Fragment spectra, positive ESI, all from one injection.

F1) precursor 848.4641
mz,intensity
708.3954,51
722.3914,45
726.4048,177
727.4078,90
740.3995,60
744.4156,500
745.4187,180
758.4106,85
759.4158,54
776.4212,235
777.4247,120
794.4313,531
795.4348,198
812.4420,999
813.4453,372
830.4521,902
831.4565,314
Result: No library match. Formula: undetermined. Losses from the precursor: H2O to 830.4521, 2 H2O to 812.4420, 3 H2O to 794.4313. RT 2.9 min.

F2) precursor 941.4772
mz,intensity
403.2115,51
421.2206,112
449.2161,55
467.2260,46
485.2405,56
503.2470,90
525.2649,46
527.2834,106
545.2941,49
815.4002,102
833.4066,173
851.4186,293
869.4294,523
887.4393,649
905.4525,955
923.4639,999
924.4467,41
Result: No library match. Formula: undetermined. Losses from the precursor: H2O to 923.4639, 2 H2O to 905.4525. RT 2.9 min.

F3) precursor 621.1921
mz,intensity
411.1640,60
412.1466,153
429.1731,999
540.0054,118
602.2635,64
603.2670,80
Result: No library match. Ranked ion formulas (unconfirmed): C28H33N2O14+ 0.16. RT 3.0 min.

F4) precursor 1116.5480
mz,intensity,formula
1008.4781,51,
1026.4886,137,
1044.4988,335,
1045.5002,58,
1062.5095,773,C47H72N11O17+ (loss of 3 H2O)
1063.5139,134,
1080.5201,999,C47H74N11O18+ (loss of 2 H2O)
1081.5233,165,
1098.5308,444,C47H76N11O19+ (loss of H2O)
1099.5363,90,
Result: Best ion formula, uncertain: C47H78N11O20+. Another ion of the same compound would help confirm this. RT 3.0 min.

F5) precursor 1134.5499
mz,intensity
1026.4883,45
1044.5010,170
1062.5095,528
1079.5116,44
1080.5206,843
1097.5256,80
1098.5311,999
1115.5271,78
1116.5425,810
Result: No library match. Formula: undetermined. Losses from the precursor: 2 H2O to 1098.5311, 3 H2O to 1080.5206. RT 3.0 min.

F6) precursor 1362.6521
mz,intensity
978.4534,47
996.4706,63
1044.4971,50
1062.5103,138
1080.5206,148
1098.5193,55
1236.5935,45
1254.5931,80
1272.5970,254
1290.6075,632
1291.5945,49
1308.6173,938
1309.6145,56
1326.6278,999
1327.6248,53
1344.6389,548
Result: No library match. Formula: undetermined. Losses from the precursor: H2O to 1344.6389, 2 H2O to 1326.6278, 3 H2O to 1308.6173. RT 3.2 min.

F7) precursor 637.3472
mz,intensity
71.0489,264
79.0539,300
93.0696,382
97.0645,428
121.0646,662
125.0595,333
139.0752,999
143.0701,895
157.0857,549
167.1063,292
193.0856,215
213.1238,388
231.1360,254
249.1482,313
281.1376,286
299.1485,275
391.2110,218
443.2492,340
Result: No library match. Formula: undetermined. By mass alone: 157.0857 C8H13O3+, 143.0701 C7H11O3+, 125.0595 C7H9O2+, 121.0646 C8H9O+, 93.0696 C7H9+, 79.0539 C6H7+. RT 3.2 min.

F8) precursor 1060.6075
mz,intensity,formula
81.0331,259,C5H5O+
93.0694,257,C7H9+
95.0487,333,C6H7O+
107.0489,256,C7H7O+
121.0645,395,C8H9O+
135.0803,282,C9H11O+
137.0593,210,C8H9O2+
147.0800,237,C10H11O+
151.0751,263,C9H11O2+
163.0749,206,C10H11O2+
256.1906,293,C14H26NO3+
312.2166,202,C17H30NO4+
320.2206,250,C19H30NO3+
334.2386,205,C20H32NO3+
338.2309,370,C19H32NO4+
356.2409,264,C19H34NO5+
1042.5930,257,C53H88NO19+ (loss of H2O)
1060.6025,999,C53H90NO20+ precursor
Result: Best ion formula, uncertain: C53H90NO20+. Another ion of the same compound would help confirm this. RT 3.2 min.

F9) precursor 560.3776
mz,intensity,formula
418.3311,58,C26H44NO3+
436.3419,201,C26H46NO4+
437.3453,42,
444.3546,86,
446.3254,115,C27H44NO4+
452.3157,47,
462.3205,48,C27H44NO5+ (loss of C2H10O4)
462.3672,165,
464.3362,137,C27H46NO5+ (loss of C2H8O4)
470.3272,58,C29H44NO4+ (loss of H10O5)
488.3369,132,C29H46NO5+ (loss of H8O4)
506.3474,241,C29H48NO6+ (loss of 3 H2O)
507.3508,74,
517.2856,108,
524.3580,999,C29H50NO7+ (loss of 2 H2O)
525.3613,315,
542.3685,815,C29H52NO8+ (loss of H2O)
543.3714,315,
Result: Ion C29H54NO9+, likely [M+H]+ of C29H53NO9; structure open. RT 3.3 min.

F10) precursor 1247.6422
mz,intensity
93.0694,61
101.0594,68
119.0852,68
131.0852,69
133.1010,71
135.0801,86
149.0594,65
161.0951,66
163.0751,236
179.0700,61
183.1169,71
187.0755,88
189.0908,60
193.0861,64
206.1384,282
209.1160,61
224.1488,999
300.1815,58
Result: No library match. Formula: undetermined. By mass alone: 131.0852 C10H11+, 119.0852 C9H11+, 93.0694 C7H9+. RT 3.3 min.

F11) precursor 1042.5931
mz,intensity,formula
952.5416,71,
953.5471,47,C50H81O17+ (loss of C3H7NO2)
970.5479,134,
971.5524,82,C50H83O18+ (loss of C3H5NO)
988.5613,253,C53H82NO16+ (loss of 3 H2O)
989.5662,154,C50H85O19+ (loss of C3H3N)
1006.5718,460,C53H84NO17+ (loss of 2 H2O)
1007.5764,300,C53H85NO17+•
1024.5825,999,C53H86NO18+ (loss of H2O)
1025.5861,638,C53H87NO18+•
1026.5812,70,
Result: Best ion formula, uncertain: C53H88NO19+. This scan alone may not settle the call. RT 3.4 min.

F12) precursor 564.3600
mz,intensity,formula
87.0437,155,C4H7O2+
89.0593,474,C4H9O2+
103.0386,564,C4H7O3+
104.1066,358,
110.0708,77,
122.0710,548,
124.0866,82,
131.0696,92,C6H11O3+
132.1017,133,
133.0856,656,
147.0648,143,C6H11O4+
177.1117,239,C8H17O4+
191.0912,73,C8H15O5+
235.1167,83,C10H19O6+
283.1205,112,
544.3259,63,
562.2759,999,
562.3393,360,
Result: Best ion formula, uncertain: C24H54NO13+. RT 3.4 min.

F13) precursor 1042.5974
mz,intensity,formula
81.0332,172,C5H5O+
91.0537,194,C7H7+
93.0695,358,C7H9+
95.0487,250,C6H7O+
109.0646,169,C7H9O+
119.0850,162,C9H11+
121.0644,329,C8H9O+
125.0596,166,C7H9O2+
137.0594,207,C8H9O2+
139.0750,170,C8H11O2+
147.0801,191,C10H11O+
147.1164,175,C11H15+
151.0750,206,C9H11O2+
338.2325,201,C19H32NO4+
1006.5706,206,C53H84NO17+ (loss of 2 H2O)
1024.5834,441,C53H86NO18+ (loss of H2O)
1025.5833,255,
1042.5924,999,C53H88NO19+ precursor
Result: Best ion formula, uncertain: C53H88NO19+. RT 3.5 min.

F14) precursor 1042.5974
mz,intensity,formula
952.5406,69,C53H78NO14+ (loss of H10O5)
970.5497,155,C53H80NO15+ (loss of H8O4)
971.5521,89,C50H83O18+ (loss of C3H5NO)
988.5601,326,C53H82NO16+ (loss of 3 H2O)
989.5635,202,C50H85O19+ (loss of C3H3N)
1006.5709,734,C53H84NO17+ (loss of 2 H2O)
1007.5740,481,
1008.5828,123,
1024.5808,999,C53H86NO18+ (loss of H2O)
1025.5840,738,
1026.5908,237,
Result: Best ion formula, uncertain: C53H88NO19+. This scan alone may not settle the call. RT 3.5 min.

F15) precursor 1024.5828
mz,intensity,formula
899.4806,44,
934.5226,42,
935.5182,44,C53H75O14+ (loss of H11NO4)
952.5346,77,
953.5386,64,
970.5503,132,C53H80NO15+ (loss of 3 H2O)
971.5500,91,
988.5605,358,C53H82NO16+ (loss of 2 H2O)
989.5649,223,C53H83NO16+•
990.5737,83,
1006.5715,999,C53H84NO17+ (loss of H2O)
1007.5747,676,C53H85NO17+•
1008.5809,255,
Result: Best ion formula, uncertain: C53H86NO18+. RT 3.6 min.

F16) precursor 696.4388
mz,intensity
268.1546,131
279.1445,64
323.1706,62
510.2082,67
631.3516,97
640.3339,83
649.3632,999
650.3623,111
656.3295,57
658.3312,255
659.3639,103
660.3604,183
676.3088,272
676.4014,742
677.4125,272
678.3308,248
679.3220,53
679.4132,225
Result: Ion formula C30H66NO16+; adduct and structure open. This scan alone may not settle the call. Much of the strong signal is not assigned to this ion. RT 3.7 min.

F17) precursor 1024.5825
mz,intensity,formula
79.0539,111,C6H7+
81.0695,114,C6H9+
91.0538,215,C7H7+
93.0695,420,C7H9+
95.0488,184,C6H7O+
95.0852,102,C7H11+
105.0696,95,C8H9+
109.0644,97,C7H9O+
121.0646,247,C8H9O+
123.0801,104,C8H11O+
135.0803,102,C9H11O+
139.0752,144,C8H11O2+
147.0803,149,C10H11O+
147.1167,112,C11H15+
161.1321,101,C12H17+
1006.5718,178,C53H84NO17+ (loss of H2O)
1007.5751,118,C53H85NO17+•
1024.5826,999,C53H86NO18+ precursor
Result: Best ion formula, uncertain: C53H86NO18+. RT 3.8 min.

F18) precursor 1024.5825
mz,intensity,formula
881.4720,94,
899.4838,129,C45H73NO17+•
900.4856,90,
917.5034,104,
934.5268,96,
935.5193,141,C49H77NO16+•
952.5354,230,
953.5353,178,C49H79NO17+•
954.5354,83,
970.5497,214,C53H80NO15+ (loss of 3 H2O)
971.5511,192,C50H83O18+ (loss of C3H3N)
988.5605,258,C53H82NO16+ (loss of 2 H2O)
989.5629,203,
990.5668,108,
1006.5714,999,C53H84NO17+ (loss of H2O)
1007.5745,640,C53H85NO17+•
1008.5781,228,
1024.5809,618,C53H86NO18+ precursor
Result: Best ion formula, uncertain: C53H86NO18+. RT 3.8 min.

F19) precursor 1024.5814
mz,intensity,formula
881.4728,49,
899.4842,58,
934.5266,54,
935.5221,58,
952.5369,123,
953.5381,100,
954.5400,53,C49H80NO17+ (loss of C4H6O)
970.5502,184,C53H80NO15+ (loss of 3 H2O)
971.5527,144,C50H83O18+ (loss of C3H3N)
972.5560,65,
988.5609,415,C53H82NO16+ (loss of 2 H2O)
989.5644,311,C53H83NO16+•
990.5698,142,
1006.5720,999,C53H84NO17+ (loss of H2O)
1007.5750,644,C53H85NO17+•
1008.5793,293,
1009.5842,79,
1024.5815,841,C53H86NO18+ precursor
Result: Best ion formula, uncertain: C53H86NO18+. RT 3.9 min.

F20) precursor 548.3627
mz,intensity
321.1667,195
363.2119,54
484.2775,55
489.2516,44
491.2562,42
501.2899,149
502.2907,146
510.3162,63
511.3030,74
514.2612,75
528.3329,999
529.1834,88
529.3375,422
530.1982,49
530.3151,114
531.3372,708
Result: Ion formula C24H54NO12+; adduct and structure open. This scan alone may not settle the call. RT 4.0 min.

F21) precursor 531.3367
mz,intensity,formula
177.1116,676,C8H17O4+
187.1324,267,C10H19O3+
195.1222,258,C8H19O5+
221.1376,286,C10H21O5+
231.1584,551,C12H23O4+
239.1483,850,C10H23O6+
249.1691,366,C12H25O5+
275.1844,192,C14H27O5+
283.1744,999,C12H27O7+
293.1951,684,C14H29O6+
337.2214,683,C16H33O7+
381.2473,445,C18H37O8+
425.2732,383,C20H41O9+
443.2837,459,C20H43O10+ (loss of C4H8O2)
469.2990,205,C22H45O10+ (loss of C2H6O2)
487.3104,482,C22H47O11+ (loss of C2H4O)
513.3262,431,C24H49O11+ (loss of H2O)
514.3290,217,
Result: Best ion formula, uncertain: C24H51O12+. RT 4.1 min.

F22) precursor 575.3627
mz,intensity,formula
81.0696,43,C6H9+
87.0438,107,C4H7O2+
89.0594,811,C4H9O2+
99.0802,238,C6H11O+
107.0700,62,C4H11O3+
131.0702,56,C6H11O3+
133.0858,999,
134.0891,63,
143.1066,116,C8H15O2+
151.0964,59,C6H15O4+
177.1120,264,C8H17O4+
187.1327,52,C10H19O3+
195.1225,66,C8H19O5+
239.1486,77,C10H23O6+
283.1748,50,C12H27O7+
Result: Best ion formula, uncertain: C26H55O13+. Class: Organooxygen compounds. RT 4.1 min.

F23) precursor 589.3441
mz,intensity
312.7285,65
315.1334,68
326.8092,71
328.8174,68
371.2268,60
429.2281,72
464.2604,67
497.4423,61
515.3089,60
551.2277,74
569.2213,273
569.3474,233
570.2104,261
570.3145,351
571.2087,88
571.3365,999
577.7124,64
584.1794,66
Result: Ion formula C26H53O14+; adduct and structure open. This scan alone may not settle the call. Much of the strong signal is not assigned to this ion. RT 4.2 min.

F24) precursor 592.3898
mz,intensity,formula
87.0436,85,C4H7O2+
89.0594,543,C4H9O2+
99.0802,129,C6H11O+
103.0387,163,C4H7O3+
104.1065,135,
110.0706,61,
122.0706,63,
124.0868,103,
131.0708,66,C6H11O3+
133.0858,999,
143.1066,111,C8H15O2+
177.1120,220,C8H17O4+
187.1325,97,C10H19O3+
195.1222,64,C8H19O5+
231.1582,115,C12H23O4+
239.1483,66,C10H23O6+
283.1207,61,
590.3380,141,
Result: Ion C26H58NO13+, likely [M+NH4]+ of C26H54O13; structure open. RT 4.2 min.
Structure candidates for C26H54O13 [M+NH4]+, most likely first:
- OCCOCCOCCOCCOCCOCCCCOCCOCCOCCOCCOCCOCCO: 0.38
- something else: 0.62

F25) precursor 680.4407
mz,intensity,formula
87.0442,199,C4H7O2+
89.0594,874,C4H9O2+
99.0807,188,C6H11O+
103.0386,259,C4H7O3+
104.1066,984,
107.0705,106,C4H11O3+
124.0869,96,
131.0704,119,C6H11O3+
132.1017,302,
133.0856,999,
146.9632,68,
156.1027,116,
177.1119,337,C8H17O4+
563.2865,87,
642.3441,129,
661.4998,165,
662.5042,74,
678.3307,640,
Result: Ion formula C30H66NO15+; adduct and structure open. Class: Organooxygen compounds. This scan alone may not settle the call. RT 4.2 min.

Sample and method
Sample origin: Ostreopsis
Mass spectrometer: LTQ Orbitrap Elite
Material: culture supernatant
Extract: PPL solid phase extraction at pH 8
Method: HCD 25 fragmentation
Data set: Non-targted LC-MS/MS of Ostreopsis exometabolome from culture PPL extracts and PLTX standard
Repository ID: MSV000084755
